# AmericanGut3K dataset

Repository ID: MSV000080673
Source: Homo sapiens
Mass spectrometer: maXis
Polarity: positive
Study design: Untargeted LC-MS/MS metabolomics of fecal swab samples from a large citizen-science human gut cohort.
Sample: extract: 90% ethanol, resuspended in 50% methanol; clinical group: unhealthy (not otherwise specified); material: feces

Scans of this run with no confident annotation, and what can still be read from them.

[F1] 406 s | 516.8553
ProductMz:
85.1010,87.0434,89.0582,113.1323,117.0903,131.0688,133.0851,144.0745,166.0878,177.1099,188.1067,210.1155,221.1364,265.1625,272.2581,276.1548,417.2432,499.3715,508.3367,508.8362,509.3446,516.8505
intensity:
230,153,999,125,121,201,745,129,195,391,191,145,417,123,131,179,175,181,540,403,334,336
Small ions: 113.1323 C8H17+, 87.0434 C4H7O2+, 85.1010 C6H13+.

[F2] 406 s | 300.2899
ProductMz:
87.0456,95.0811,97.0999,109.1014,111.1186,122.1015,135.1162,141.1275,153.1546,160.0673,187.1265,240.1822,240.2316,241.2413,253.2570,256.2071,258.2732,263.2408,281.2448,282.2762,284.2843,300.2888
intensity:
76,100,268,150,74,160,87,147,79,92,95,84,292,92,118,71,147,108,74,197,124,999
The ion is C18H38NO2+.

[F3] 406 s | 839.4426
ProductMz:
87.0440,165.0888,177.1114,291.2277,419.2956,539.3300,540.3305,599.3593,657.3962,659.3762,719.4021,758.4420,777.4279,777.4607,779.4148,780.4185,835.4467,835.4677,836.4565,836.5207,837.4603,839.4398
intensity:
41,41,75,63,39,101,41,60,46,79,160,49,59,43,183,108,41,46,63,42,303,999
Ion formula probably C41H68NaO16+. This scan alone may not settle the call. Estimated probability 0.78.
Annotated peaks: m/z 87.0440 C4H7O2+; m/z 165.0888 C8H14NaO2+; m/z 177.1114 C8H17O4+; m/z 291.2277 C17H32NaO2+; m/z 419.2956 C22H43O7+; m/z 539.3300 C31H48NaO6+; m/z 599.3593 C28H55O13+; m/z 659.3762 C35H56NaO10+; m/z 779.4148 C39H64NaO14+; m/z 780.4185 C39H65NaO14+•; m/z 839.4398 precursor

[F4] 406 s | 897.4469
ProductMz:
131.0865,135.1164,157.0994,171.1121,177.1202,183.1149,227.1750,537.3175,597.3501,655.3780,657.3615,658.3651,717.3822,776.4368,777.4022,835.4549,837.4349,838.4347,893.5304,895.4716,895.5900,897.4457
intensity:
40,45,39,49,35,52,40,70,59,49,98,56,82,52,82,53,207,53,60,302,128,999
Ion formula probably C43H70NaO18+. This scan alone may not settle the call.

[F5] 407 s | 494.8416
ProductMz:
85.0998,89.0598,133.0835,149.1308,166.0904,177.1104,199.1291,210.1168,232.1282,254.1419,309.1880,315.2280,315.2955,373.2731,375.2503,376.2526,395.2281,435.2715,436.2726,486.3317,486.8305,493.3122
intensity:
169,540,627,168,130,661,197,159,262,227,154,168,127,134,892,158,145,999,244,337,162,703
Small ions: 89.0598 C4H9O2+, 85.0998 C6H13+.

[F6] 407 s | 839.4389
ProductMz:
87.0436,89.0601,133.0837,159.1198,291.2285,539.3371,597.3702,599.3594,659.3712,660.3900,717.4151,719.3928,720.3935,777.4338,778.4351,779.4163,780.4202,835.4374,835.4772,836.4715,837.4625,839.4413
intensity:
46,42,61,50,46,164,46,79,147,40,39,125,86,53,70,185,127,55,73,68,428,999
Ion formula probably C41H68NaO16+. This scan alone may not settle the call. Estimated probability 0.78.
Annotated peaks: m/z 87.0436 C4H7O2+; m/z 89.0601 C4H9O2+; m/z 539.3371 C26H51O11+; m/z 597.3702 C34H54NaO7+; m/z 599.3594 C28H55O13+; m/z 659.3712 C35H56NaO10+; m/z 720.3935 C35H60O15+•; m/z 777.4338 C40H66NaO13+; m/z 778.4351 C38H66O16+•; m/z 839.4413 precursor

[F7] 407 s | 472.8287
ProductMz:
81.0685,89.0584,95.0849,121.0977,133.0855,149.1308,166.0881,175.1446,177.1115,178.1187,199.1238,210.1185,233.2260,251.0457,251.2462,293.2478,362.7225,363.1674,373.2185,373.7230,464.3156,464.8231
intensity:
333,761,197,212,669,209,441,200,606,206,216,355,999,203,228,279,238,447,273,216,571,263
Small ions: 133.0855 C6H13O3+, 95.0849 C7H11+, 89.0584 C4H9O2+.

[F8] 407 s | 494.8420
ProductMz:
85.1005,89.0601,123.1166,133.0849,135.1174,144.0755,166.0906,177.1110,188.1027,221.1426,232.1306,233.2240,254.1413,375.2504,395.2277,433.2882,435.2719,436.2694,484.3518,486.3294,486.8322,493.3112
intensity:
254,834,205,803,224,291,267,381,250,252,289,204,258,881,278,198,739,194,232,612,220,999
Small ions: 144.0755 C5H10N3O2+, 123.1166 C9H15+, 89.0601 C4H9O2+, 85.1005 C6H13+.

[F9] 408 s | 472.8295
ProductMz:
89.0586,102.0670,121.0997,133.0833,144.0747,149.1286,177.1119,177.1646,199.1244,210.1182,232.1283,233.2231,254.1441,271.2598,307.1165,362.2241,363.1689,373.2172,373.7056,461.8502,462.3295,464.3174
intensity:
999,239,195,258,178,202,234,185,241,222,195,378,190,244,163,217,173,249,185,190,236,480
Small ions: 89.0586 C4H9O2+.

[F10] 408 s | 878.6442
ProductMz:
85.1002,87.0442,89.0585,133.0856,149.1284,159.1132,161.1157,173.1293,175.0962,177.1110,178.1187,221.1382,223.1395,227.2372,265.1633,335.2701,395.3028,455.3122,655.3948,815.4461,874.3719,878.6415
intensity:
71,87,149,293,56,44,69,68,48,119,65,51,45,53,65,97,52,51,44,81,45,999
Ion formula probably C43H92NO16+. This scan alone may not settle the call. Estimated probability 0.70.
Annotated peaks: m/z 85.1002 C6H13+; m/z 87.0442 C4H7O2+; m/z 89.0585 C4H9O2+; m/z 133.0856 C6H13O3+; m/z 161.1157 C8H17O3+; m/z 175.0962 C8H15O4+; m/z 177.1110 C8H17O4+; m/z 221.1382 C10H21O5+; m/z 227.2372 C15H31O+; m/z 265.1633 C12H25O6+; m/z 335.2701 C25H35+; m/z 395.3028 C23H41NO4+•; m/z 455.3122 C29H43O4+; m/z 878.6415 precursor
Possible structures for C43H88O16 [M+NH4]+ (probability): CCCCCCCCCCCCCOCCOCCOCCOCCOCCOCCOCCOCCOCCOCCOCCOCCOCCOCCOCCO 0.21; something else 0.79

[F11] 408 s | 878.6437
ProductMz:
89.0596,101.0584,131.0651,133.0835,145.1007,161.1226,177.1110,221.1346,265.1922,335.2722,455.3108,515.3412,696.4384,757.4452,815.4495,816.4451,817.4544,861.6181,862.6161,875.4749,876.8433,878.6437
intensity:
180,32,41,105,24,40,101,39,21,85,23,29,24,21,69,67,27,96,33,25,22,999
Small ions: 145.1007 C11H13+, 89.0596 C4H9O2+.

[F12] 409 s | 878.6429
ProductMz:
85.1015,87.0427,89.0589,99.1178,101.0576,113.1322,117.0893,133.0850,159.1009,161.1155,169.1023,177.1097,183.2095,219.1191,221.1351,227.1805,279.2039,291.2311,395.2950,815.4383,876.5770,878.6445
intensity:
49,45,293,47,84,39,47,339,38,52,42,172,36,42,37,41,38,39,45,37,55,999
Small ions: 113.1322 C8H17+, 89.0589 C4H9O2+, 87.0427 C4H7O2+, 85.1015 C6H13+.

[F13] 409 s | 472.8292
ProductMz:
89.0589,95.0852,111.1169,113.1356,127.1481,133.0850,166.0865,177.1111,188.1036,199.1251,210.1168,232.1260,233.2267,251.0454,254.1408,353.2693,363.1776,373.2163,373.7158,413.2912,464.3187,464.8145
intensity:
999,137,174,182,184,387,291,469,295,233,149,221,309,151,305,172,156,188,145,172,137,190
Small ions: 127.1481 C9H19+, 111.1169 C8H15+, 95.0852 C7H11+, 89.0589 C4H9O2+.

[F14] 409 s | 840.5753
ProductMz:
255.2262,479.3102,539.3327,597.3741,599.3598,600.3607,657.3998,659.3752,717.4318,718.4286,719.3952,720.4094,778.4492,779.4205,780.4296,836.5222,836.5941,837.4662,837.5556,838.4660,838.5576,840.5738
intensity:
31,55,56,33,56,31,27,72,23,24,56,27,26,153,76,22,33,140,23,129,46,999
Ion formula probably C44H84NNaO10P+. Another ion of the same compound would help confirm this.

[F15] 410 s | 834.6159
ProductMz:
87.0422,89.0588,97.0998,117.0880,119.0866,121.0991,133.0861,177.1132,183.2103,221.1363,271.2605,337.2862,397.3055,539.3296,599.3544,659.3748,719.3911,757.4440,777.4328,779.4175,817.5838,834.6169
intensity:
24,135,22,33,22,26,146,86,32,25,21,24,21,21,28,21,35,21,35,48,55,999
Neutral losses: NH3 to 817.5838. Small ions: 133.0861 C6H13O3+, 97.0998 C7H13+, 89.0588 C4H9O2+.

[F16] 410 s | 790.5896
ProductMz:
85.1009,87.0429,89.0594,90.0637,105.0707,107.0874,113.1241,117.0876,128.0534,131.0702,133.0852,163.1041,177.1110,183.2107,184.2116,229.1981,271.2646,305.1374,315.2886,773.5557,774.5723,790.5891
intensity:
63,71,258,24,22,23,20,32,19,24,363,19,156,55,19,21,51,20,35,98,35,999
Likely formula C39H80O14 ([M+NH4]+, ion C39H84NO14+). Class: Organooxygen compounds. Estimated probability 0.87.
Annotated peaks: m/z 85.1009 C6H13+; m/z 87.0429 C4H7O2+; m/z 89.0594 C4H9O2+; m/z 131.0702 C6H11O3+; m/z 133.0852 C6H13O3+; m/z 177.1110 C8H17O4+; m/z 183.2107 C13H27+; m/z 305.1374 C17H21O5+; m/z 315.2886 C19H39O3+; m/z 773.5557 C39H81O14+; m/z 790.5891 precursor
Possible structures for C39H80O14 [M+NH4]+ (probability): CCCCCCCCCCCCCOCCOCCOCCOCCOCCOCCOCCOCCOCCOCCOCCOCCOCCO 0.37; CC(C)CCCCCCCCCCOCCOCCOCCOCCOCCOCCOCCOCCOCCOCCOCCOCCOCCO 0.06; something else 0.57

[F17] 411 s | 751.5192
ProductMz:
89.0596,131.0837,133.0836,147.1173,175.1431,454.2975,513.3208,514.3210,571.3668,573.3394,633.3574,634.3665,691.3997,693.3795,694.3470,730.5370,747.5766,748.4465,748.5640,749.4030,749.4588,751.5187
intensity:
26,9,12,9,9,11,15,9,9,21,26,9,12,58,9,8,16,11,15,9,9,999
Ion formula probably C37H76NaO13+. Another ion of the same compound would help confirm this.

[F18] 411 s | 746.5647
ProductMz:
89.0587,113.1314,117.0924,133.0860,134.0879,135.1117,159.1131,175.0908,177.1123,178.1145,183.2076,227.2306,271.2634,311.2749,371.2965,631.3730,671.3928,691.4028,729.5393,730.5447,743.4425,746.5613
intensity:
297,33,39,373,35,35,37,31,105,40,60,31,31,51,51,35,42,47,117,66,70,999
Likely formula C37H76O13 ([M+NH4]+, ion C37H80NO13+). Estimated probability 0.75.
Annotated peaks: m/z 89.0587 C4H9O2+; m/z 113.1314 C8H17+; m/z 133.0860 C6H13O3+; m/z 177.1123 C8H17O4+; m/z 271.2634 C17H35O2+; m/z 746.5613 precursor
Possible structures for C37H76O13 [M+NH4]+ (probability): CCCCCCCCCCCCCOCCOCCOCCOCCOCCOCCOCCOCCOCCOCCOCCOCCO 0.31; CC(C)CCCCCCCCCCOCCOCCOCCOCCOCCOCCOCCOCCOCCOCCOCCOCCO 0.07; something else 0.62

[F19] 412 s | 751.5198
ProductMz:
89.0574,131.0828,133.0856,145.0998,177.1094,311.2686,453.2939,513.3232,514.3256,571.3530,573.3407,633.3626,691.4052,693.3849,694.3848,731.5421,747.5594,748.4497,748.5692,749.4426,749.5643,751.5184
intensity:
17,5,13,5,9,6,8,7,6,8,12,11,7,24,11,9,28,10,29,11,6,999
Ion formula probably C37H76NaO13+. Another ion of the same compound would help confirm this.

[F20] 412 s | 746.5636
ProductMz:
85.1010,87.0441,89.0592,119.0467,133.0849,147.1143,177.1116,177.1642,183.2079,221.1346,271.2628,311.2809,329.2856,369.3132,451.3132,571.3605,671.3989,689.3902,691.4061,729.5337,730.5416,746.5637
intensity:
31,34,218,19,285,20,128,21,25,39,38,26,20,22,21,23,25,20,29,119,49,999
Likely formula C37H76O13 ([M+NH4]+, ion C37H80NO13+). Class: Organooxygen compounds. Estimated probability 0.90.
Annotated peaks: m/z 85.1010 C6H13+; m/z 87.0441 C4H7O2+; m/z 89.0592 C4H9O2+; m/z 133.0849 C6H13O3+; m/z 177.1116 C8H17O4+; m/z 271.2628 C17H35O2+; m/z 369.3132 C26H41O+; m/z 729.5337 C37H77O13+; m/z 746.5637 precursor
Possible structures for C37H76O13 [M+NH4]+ (probability): CCCCCCCCCCCCCOCCOCCOCCOCCOCCOCCOCCOCCOCCOCCOCCOCCO 0.33; CC(C)CCCCCCCCCCOCCOCCOCCOCCOCCOCCOCCOCCOCCOCCOCCOCCO 0.06; something else 0.61

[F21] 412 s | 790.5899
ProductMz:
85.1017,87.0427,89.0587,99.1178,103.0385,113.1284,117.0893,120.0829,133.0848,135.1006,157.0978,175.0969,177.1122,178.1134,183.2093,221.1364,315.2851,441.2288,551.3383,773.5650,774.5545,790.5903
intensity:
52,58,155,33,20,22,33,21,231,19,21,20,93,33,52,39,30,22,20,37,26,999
Likely formula C39H80O14 ([M+NH4]+, ion C39H84NO14+). Estimated probability 0.75.
Annotated peaks: m/z 85.1017 C6H13+; m/z 87.0427 C4H7O2+; m/z 89.0587 C4H9O2+; m/z 103.0385 C4H7O3+; m/z 117.0893 C6H13O2+; m/z 133.0848 C6H13O3+; m/z 135.1006 C6H15O3+; m/z 177.1122 C8H17O4+; m/z 183.2093 C13H27+; m/z 221.1364 C10H21O5+; m/z 774.5545 C38H80NO14+; m/z 790.5903 precursor
Possible structures for C39H80O14 [M+NH4]+ (probability): CCCCCCCCCCCCCOCCOCCOCCOCCOCCOCCOCCOCCOCCOCCOCCOCCOCCO 0.20; something else 0.80

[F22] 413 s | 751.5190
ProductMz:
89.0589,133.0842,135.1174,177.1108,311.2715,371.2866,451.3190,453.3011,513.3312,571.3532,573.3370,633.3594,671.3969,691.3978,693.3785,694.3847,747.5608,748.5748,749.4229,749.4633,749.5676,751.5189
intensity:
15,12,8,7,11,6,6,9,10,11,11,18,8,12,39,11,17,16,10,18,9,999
Ion formula probably C37H76NaO13+. Another ion of the same compound would help confirm this.
